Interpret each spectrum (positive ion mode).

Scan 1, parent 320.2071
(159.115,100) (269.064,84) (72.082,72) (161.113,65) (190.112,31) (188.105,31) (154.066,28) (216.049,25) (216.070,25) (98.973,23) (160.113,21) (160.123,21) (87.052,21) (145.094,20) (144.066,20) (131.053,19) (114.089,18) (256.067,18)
Fragments with one fitting formula: 144.066 C6H10NO3+. RT 6.0 min.

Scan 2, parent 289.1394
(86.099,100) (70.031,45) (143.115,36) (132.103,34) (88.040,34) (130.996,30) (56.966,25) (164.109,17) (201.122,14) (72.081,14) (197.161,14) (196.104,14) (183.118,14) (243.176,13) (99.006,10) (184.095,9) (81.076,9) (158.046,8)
Fragments with one fitting formula: 132.103 C6H14NO2+, 88.040 C3H6NO2+, 72.081 C4H10N+. RT 5.9 min.

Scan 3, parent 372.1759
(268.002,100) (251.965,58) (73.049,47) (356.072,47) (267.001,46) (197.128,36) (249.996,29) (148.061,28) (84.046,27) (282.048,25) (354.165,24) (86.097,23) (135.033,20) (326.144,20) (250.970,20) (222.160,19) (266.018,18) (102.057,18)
Neutral losses: H2O to 354.165. Fragments with one fitting formula: 86.097 C5H12N+. Commonly read as 86.097 (leucine or isoleucine immonium), though other structures fit. RT 6.0 min.

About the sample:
Source given for the study: vinegar
MS platform: Agilent 5977B,  TripleTOF5600
Material: commercial vinegar
Project: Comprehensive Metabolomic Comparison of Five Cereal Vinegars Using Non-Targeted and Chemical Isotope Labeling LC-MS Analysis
